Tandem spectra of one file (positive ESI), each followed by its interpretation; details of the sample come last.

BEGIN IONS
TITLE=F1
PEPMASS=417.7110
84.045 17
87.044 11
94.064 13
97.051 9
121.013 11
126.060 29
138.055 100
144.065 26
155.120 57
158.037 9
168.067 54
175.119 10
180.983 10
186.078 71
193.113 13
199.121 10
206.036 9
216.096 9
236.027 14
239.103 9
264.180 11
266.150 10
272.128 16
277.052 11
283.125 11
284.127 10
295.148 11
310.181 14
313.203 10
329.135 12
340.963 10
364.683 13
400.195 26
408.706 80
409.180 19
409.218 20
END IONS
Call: By mass alone: 144.065 C6H10NO3+, 87.044 C4H7O2+, 84.045 C4H6NO+. Commonly read as 84.045 (glutamate or glutamine fragment), though other structures fit. No formula scored well. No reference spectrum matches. Eluted at 39 s.

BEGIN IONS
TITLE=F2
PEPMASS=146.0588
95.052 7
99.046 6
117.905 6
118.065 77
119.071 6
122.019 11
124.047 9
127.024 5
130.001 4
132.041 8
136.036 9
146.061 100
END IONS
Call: The ion is C9H8NO+. This scan alone may not settle the call. Confidence 0.95. Eluted at 58 s.
Assigned peaks: m/z 146.061 C9H8NO+ precursor | m/z 118.065 C8H8N+

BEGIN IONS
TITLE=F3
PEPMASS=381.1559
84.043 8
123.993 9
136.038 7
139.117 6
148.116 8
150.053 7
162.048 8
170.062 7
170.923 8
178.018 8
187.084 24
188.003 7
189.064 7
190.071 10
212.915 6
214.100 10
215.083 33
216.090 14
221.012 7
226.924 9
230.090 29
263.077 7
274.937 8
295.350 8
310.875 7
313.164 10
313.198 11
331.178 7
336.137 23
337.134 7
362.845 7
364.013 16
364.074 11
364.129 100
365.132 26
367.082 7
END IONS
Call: Best ion formula, uncertain: C20H21N4O4+. Confidence 0.66. Eluted at 88 s.
Assigned peaks: m/z 364.129 C20H18N3O4+ | m/z 263.077 C11H11N4O4+ | m/z 230.090 C12H12N3O2+

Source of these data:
Species: Homo sapiens
Instrument: impact
Sample: method: C18 reverse phase, ESI positive, Maxis Impact HD; time: day 18; clinical group: healthy; material: feces; extract: ethanol-water (9:1)
Project: Malawi Legume Study
Keywords: Stool, metabolomics
